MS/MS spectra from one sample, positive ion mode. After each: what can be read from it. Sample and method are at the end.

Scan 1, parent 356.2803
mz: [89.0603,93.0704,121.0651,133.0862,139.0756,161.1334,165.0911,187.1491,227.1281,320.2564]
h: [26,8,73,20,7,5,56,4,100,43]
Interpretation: [M+NH4]+ of C20H34O4; best candidate, uncertain: CC(C)(C)CC(C)(C)c1ccc(OCCOCCOCCO)cc1. Elutes at 379 s.
Structure candidates for C20H34O4 [M+NH4]+, most likely first: CC(C)(C)CC(C)(C)c1ccc(OCCOCCOCCO)cc1 0.62; CCCCCC(C)(C)c1ccc(OCCOCCOCCO)cc1 0.06; other 0.32

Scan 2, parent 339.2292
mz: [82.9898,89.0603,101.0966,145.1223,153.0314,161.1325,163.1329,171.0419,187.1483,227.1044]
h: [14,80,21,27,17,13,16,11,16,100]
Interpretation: Tentative composition C16H36O5P+. Class: Organooxygen compounds. Elutes at 383 s.

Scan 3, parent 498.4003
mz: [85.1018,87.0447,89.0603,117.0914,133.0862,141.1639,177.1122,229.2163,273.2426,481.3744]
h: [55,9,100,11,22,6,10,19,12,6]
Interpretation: Tentatively CCCCCCCCCCCOCCOCCOCCOCCOCCOCCOCCO or a related isomer (C25H52O8, [M+NH4]+). Class: Organooxygen compounds. Elutes at 384 s.

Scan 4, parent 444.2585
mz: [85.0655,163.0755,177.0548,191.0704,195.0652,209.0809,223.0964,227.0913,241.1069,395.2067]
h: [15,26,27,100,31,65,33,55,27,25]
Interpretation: Ion C22H38NO8+, likely [M+NH4]+ of C22H34O8; structure open. Elutes at 386 s.

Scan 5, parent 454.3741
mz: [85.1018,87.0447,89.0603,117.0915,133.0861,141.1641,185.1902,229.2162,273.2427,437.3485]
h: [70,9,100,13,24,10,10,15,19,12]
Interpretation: Precursor loses NH3 to 437.3485. Tentatively CCCCCCCCCCCOCCOCCOCCOCCOCCOCCO or a related isomer (C23H48O7, [M+NH4]+). Elutes at 387 s.

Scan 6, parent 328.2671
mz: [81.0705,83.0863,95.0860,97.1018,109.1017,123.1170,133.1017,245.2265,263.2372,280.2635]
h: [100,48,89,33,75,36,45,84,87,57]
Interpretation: Precursor loses CH4S to 280.2635. Fragments with one fitting formula: 123.1170 C9H15+, 109.1017 C8H13+, 95.0860 C7H11+, 83.0863 C6H11+, 81.0705 C6H9+. Formula candidates: C19H38NOS+, score 0.45. Elutes at 388 s.

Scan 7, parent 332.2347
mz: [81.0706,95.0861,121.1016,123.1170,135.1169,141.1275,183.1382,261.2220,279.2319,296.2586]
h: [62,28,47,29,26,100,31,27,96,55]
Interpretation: Precursor loses HCl to 296.2586. Fragments with one fitting formula: 135.1169 C10H15+, 123.1170 C9H15+, 121.1016 C9H13+, 95.0861 C7H11+, 81.0706 C6H9+. Elutes at 389 s.

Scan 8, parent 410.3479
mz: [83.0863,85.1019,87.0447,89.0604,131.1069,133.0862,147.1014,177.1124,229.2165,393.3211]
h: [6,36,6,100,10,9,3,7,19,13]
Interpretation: Precursor loses NH3 to 393.3211. Tentatively 2-[2-[2-[2-(2-undecoxyethoxy)ethoxy]ethoxy]ethoxy]ethanol, CCCCCCCCCCCOCCOCCOCCOCCOCCO or a related isomer (C21H44O6, [M+NH4]+). Elutes at 390 s.

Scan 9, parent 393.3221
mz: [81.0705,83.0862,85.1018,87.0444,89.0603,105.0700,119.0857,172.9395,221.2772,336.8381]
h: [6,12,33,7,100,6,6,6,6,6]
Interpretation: Ion C21H45O6+, likely [M+H]+ of C21H44O6; structure open. Elutes at 390 s.
Structure candidates for C21H44O6 [M+H]+, most likely first: 2-[2-[2-[2-(2-undecoxyethoxy)ethoxy]ethoxy]ethoxy]ethanol, CCCCCCCCCCCOCCOCCOCCOCCOCCO 0.45; CCCCCCCCCCCCOCC(O)COCCOCCOCCO 0.06; 3-[2-[2-(2-dodecoxyethoxy)ethoxy]ethoxy]propane-1,2-diol, CCCCCCCCCCCCOCCOCCOCCOCC(O)CO 0.05; other 0.44

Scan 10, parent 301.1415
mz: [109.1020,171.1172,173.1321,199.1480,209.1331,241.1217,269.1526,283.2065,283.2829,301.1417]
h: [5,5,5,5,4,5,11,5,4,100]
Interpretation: Precursor loses C2H4O2 to 241.1217. Ion C16H22NaO4+, likely [M+Na]+ of C16H22O4; structure open. Elutes at 407 s.
Structure candidates for C16H22O4 [M+Na]+, most likely first: Oblongolide G, CC(=O)OCC1CCC2C(C=CC3COC(=O)C32C)C1 0.12; other 0.88

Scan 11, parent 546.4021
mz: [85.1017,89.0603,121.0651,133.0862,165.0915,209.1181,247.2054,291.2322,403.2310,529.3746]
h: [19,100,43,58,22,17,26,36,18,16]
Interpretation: Tentatively CCCCCCCCCc1ccc(OCCOCCOCCOCCOCCOCCOCCO)cc1 or a related isomer (C29H52O8, [M+NH4]+). Elutes at 408 s.
Structure candidates for C29H52O8 [M+NH4]+, most likely first: CCCCCCCCCc1ccc(OCCOCCOCCOCCOCCOCCOCCO)cc1 0.22; CCCCCCC(C)(C)c1ccc(OCCOCCOCCOCCOCCOCCOCCO)cc1 0.18; other 0.60

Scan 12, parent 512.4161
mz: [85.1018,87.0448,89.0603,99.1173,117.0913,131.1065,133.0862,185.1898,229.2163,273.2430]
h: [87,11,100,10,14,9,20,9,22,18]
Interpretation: Tentatively Dodecylheptaglycol, CCCCCCCCCCCCOCCOCCOCCOCCOCCOCCOCCO or a related isomer (C26H54O8, [M+NH4]+). Elutes at 409 s.

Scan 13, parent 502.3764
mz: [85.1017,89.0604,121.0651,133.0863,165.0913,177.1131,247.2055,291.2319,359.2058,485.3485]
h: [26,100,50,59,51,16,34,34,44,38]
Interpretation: Tentatively CCCCCCCCCc1ccc(OCCOCCOCCOCCOCCOCCO)cc1 or a related isomer (C27H48O7, [M+NH4]+). Class: Benzene and substituted derivatives. Elutes at 410 s.
Structure candidates for C27H48O7 [M+NH4]+, most likely first: CCCCCCC(C)(C)c1ccc(OCCOCCOCCOCCOCCOCCO)cc1 0.21; CCCCCCCCCc1ccc(OCCOCCOCCOCCOCCOCCO)cc1 0.14; other 0.65

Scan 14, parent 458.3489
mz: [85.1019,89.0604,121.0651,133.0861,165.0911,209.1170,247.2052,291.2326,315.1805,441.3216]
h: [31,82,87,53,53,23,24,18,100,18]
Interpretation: Tentatively CCCCCCCCCc1ccc(OCCOCCOCCOCCOCCO)cc1 or a related isomer (C25H44O6, [M+NH4]+). Elutes at 412 s.
Structure candidates for C25H44O6 [M+NH4]+, most likely first: CCCCCCC(C)(C)c1ccc(OCCOCCOCCOCCOCCO)cc1 0.28; CCCCCCCCCc1ccc(OCCOCCOCCOCCOCCO)cc1 0.14; other 0.58

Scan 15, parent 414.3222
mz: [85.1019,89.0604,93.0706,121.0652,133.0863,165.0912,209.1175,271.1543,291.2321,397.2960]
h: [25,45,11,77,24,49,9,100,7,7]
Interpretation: Ion C23H44NO5+, likely [M+NH4]+ of C23H40O5; structure open. Elutes at 414 s.
Structure candidates for C23H40O5 [M+NH4]+, most likely first: CCCCCCC(C)(C)c1ccc(OCCOCCOCCOCCO)cc1 0.30; other 0.70

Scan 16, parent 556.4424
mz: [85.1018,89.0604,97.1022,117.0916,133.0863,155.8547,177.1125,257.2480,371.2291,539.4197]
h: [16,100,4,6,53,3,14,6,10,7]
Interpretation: Tentatively Octaethylene glycol monododecyl ether, CCCCCCCCCCCCOCCOCCOCCOCCOCCOCCOCCOCCO or a related isomer (C28H58O9, [M+NH4]+). Elutes at 428 s.
Structure candidates for C28H58O9 [M+NH4]+, most likely first: Octaethylene glycol monododecyl ether, CCCCCCCCCCCCOCCOCCOCCOCCOCCOCCOCCOCCO 0.57; other 0.43

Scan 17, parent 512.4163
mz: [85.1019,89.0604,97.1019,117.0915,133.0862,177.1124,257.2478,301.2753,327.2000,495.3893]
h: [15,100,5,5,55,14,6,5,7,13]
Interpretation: Precursor loses NH3 to 495.3893. Likely Dodecylheptaglycol, CCCCCCCCCCCCOCCOCCOCCOCCOCCOCCOCCO or a close isomer (C26H54O8, [M+NH4]+). Elutes at 430 s.
Structure candidates for C26H54O8 [M+NH4]+, most likely first: Dodecylheptaglycol, CCCCCCCCCCCCOCCOCCOCCOCCOCCOCCOCCO 0.70; other 0.30

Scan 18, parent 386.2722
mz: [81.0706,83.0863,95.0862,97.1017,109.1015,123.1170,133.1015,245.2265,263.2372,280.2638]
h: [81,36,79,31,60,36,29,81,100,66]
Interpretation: Fragments with one fitting formula: 123.1170 C9H15+, 109.1015 C8H13+, 95.0862 C7H11+, 83.0863 C6H11+, 81.0706 C6H9+. Formula candidates: C21H40NO3S+, score 0.83. The first would be C21H39NO3S as [M+H]+. Elutes at 431 s.

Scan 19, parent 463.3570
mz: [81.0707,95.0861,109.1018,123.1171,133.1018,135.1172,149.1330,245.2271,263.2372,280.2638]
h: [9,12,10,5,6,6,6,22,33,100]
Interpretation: Tentative composition C32H47O2+. Another ion of the same compound would help confirm this. Some main peaks are unassigned, so the spectrum may be mixed. Elutes at 431 s.

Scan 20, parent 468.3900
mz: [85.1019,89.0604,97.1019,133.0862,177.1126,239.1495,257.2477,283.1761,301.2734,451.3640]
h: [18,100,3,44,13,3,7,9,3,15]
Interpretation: Precursor loses NH3 to 451.3640. Ion C24H54NO7+, likely [M+NH4]+ of C24H50O7; structure open. Elutes at 432 s.
Structure candidates for C24H50O7 [M+NH4]+, most likely first: Hexaethylene glycol monododecyl ether, CCCCCCCCCCCCOCCOCCOCCOCCOCCOCCO 0.38; CCCCCCCCCCC(C)OCCOCCOCCOCCOCCOCCO (in silico) 0.05; other 0.57

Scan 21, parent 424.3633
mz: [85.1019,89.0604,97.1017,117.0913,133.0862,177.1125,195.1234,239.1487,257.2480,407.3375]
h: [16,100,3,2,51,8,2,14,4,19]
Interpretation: Precursor loses NH3 to 407.3375. Likely Laureth-5, CCCCCCCCCCCCOCCOCCOCCOCCOCCO or a close isomer (C22H46O6, [M+NH4]+). Elutes at 434 s.
Structure candidates for C22H46O6 [M+NH4]+, most likely first: Laureth-5, CCCCCCCCCCCCOCCOCCOCCOCCOCCO 0.82; other 0.18

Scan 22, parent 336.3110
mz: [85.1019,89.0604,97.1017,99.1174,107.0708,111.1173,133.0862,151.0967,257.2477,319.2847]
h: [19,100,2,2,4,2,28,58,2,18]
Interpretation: Precursor loses NH3 to 319.2847. Likely Triethylene Glycol Monododecyl Ether, CCCCCCCCCCCCOCCOCCOCCO or a close isomer (C18H38O4, [M+NH4]+). Class: Organooxygen compounds. Elutes at 439 s.
Structure candidates for C18H38O4 [M+NH4]+, most likely first: Triethylene Glycol Monododecyl Ether, CCCCCCCCCCCCOCCOCCOCCO 0.72; 2-[2-[2-(10-methylundecoxy)ethoxy]ethoxy]ethanol, CC(C)CCCCCCCCCOCCOCCOCCO 0.06; 2-[2-[2-(3-methylundecoxy)ethoxy]ethoxy]ethanol, CCCCCCCCC(C)CCOCCOCCOCCO 0.05; 2-[2-[2-(9-methylundecoxy)ethoxy]ethoxy]ethanol, CCC(C)CCCCCCCCOCCOCCOCCO 0.04; 2-[2-[2-(5-methylundecoxy)ethoxy]ethoxy]ethanol, CCCCCCC(C)CCCCOCCOCCOCCO 0.03; other 0.10

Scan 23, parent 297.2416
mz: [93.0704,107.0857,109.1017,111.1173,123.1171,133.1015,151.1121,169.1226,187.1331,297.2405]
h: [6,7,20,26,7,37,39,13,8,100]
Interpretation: Fragments with one fitting formula: 123.1171 C9H15+, 111.1173 C8H15+, 109.1017 C8H13+, 107.0857 C8H11+, 93.0704 C7H9+. Formula candidates: C18H33O3+, score 0.67. Elutes at 440 s.

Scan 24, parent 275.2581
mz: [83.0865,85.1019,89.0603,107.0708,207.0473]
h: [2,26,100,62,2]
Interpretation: Likely 2-(2-dodecoxyethoxy)ethanol, CCCCCCCCCCCCOCCOCCO or a close isomer (C16H34O3, [M+H]+). Class: Organooxygen compounds. Elutes at 441 s.
Structure candidates for C16H34O3 [M+H]+, most likely first: 2-(2-dodecoxyethoxy)ethanol, CCCCCCCCCCCCOCCOCCO 0.76; other 0.24

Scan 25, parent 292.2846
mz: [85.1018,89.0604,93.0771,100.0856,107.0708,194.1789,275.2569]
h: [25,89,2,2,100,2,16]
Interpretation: Tentatively 2-(2-dodecoxyethoxy)ethanol, CCCCCCCCCCCCOCCOCCO or a related isomer (C16H34O3, [M+NH4]+). Elutes at 442 s.
Structure candidates for C16H34O3 [M+NH4]+, most likely first: 2-(2-dodecoxyethoxy)ethanol, CCCCCCCCCCCCOCCOCCO 0.54; 2-[2-(10-methylundecoxy)ethoxy]ethanol, CC(C)CCCCCCCCCOCCOCCO 0.04; 2-[2-(9-methylundecoxy)ethoxy]ethanol, CCC(C)CCCCCCCCOCCOCCO 0.03; other 0.39

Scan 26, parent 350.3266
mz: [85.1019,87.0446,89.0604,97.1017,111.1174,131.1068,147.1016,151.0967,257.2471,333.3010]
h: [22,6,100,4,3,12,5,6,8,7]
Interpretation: Tentatively 2-[2-(2-tridecoxyethoxy)ethoxy]ethanol, CCCCCCCCCCCCCOCCOCCOCCO or a related isomer (C19H40O4, [M+NH4]+). Elutes at 471 s.
Structure candidates for C19H40O4 [M+NH4]+, most likely first: 2-[2-(2-tridecoxyethoxy)ethoxy]ethanol, CCCCCCCCCCCCCOCCOCCOCCO 0.28; 2-[2-[2-(11-methyldodecoxy)ethoxy]ethoxy]ethanol, CC(C)CCCCCCCCCCOCCOCCOCCO 0.05; CCCCCCCCCCCCOCCCOCCOCCO (in silico) 0.03; other 0.64

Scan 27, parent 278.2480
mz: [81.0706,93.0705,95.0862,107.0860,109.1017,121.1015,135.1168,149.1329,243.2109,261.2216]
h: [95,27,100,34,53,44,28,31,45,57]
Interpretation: Precursor loses NH3 to 261.2216, H2O + NH3 to 243.2109. Probably FA 18:3 amide, C18H31NO, as [M+H]+. Elutes at 472 s.

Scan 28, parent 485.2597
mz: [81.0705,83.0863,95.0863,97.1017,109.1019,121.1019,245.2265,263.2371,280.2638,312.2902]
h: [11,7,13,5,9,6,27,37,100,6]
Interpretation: Fragments with one fitting formula: 121.1019 C9H13+, 109.1019 C8H13+, 95.0863 C7H11+, 83.0863 C6H11+, 81.0705 C6H9+. Elutes at 489 s.

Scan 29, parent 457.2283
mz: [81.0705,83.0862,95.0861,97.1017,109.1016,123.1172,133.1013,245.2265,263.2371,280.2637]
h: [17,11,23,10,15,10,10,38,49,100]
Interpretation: Fragments with one fitting formula: 109.1016 C8H13+, 97.1017 C7H13+, 95.0861 C7H11+, 83.0862 C6H11+, 81.0705 C6H9+. Elutes at 489 s.

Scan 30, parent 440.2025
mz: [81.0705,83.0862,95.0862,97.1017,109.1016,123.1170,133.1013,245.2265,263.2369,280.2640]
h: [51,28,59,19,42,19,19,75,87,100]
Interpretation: Fragments with one fitting formula: 109.1016 C8H13+, 97.1017 C7H13+, 95.0862 C7H11+, 83.0862 C6H11+, 81.0705 C6H9+. Elutes at 490 s.

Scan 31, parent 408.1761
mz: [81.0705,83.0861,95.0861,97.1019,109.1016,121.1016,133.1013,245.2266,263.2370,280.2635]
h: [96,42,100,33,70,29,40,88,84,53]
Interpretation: Fragments with one fitting formula: 133.1013 C10H13+, 109.1016 C8H13+, 95.0861 C7H11+, 83.0861 C6H11+, 81.0705 C6H9+. Elutes at 490 s.

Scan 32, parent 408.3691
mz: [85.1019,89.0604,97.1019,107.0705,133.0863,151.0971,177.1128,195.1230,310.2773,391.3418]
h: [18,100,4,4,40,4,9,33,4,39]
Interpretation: Tentatively 2-[2-[2-(2-tetradecoxyethoxy)ethoxy]ethoxy]ethanol, CCCCCCCCCCCCCCOCCOCCOCCOCCO or a related isomer (C22H46O5, [M+NH4]+). Elutes at 516 s.
Structure candidates for C22H46O5 [M+NH4]+, most likely first: 2-[2-[2-(2-tetradecoxyethoxy)ethoxy]ethoxy]ethanol, CCCCCCCCCCCCCCOCCOCCOCCOCCO 0.68; other 0.32

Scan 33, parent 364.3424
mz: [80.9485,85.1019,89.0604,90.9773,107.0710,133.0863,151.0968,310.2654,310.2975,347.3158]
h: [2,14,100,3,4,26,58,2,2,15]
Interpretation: Precursor loses NH3 to 347.3158. Tentatively 2-[2-(2-tetradecoxyethoxy)ethoxy]ethanol, CCCCCCCCCCCCCCOCCOCCOCCO or a related isomer (C20H42O4, [M+NH4]+). Elutes at 517 s.
Structure candidates for C20H42O4 [M+NH4]+, most likely first: 2-[2-(2-tetradecoxyethoxy)ethoxy]ethanol, CCCCCCCCCCCCCCOCCOCCOCCO 0.61; other 0.39

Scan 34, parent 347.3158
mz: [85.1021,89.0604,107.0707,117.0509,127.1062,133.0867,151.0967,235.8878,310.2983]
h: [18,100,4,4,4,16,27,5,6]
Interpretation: Likely 2-[2-(2-tetradecoxyethoxy)ethoxy]ethanol, CCCCCCCCCCCCCCOCCOCCOCCO or a close isomer (C20H42O4, [M+H]+). Elutes at 518 s.
Structure candidates for C20H42O4 [M+H]+, most likely first: 2-[2-(2-tetradecoxyethoxy)ethoxy]ethanol, CCCCCCCCCCCCCCOCCOCCOCCO 0.71; other 0.29

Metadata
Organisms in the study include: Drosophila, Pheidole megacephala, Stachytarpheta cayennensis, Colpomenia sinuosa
Acquired on: Q Exactive
Preparation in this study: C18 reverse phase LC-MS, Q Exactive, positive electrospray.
Sample: extract: methanol (100%); material: seawater dissolved organic matter; method: C18 reverse phase, positive mode, Q Exactive; latitude and longitude as deposited: 21.62 N, 158.01 W
Dataset: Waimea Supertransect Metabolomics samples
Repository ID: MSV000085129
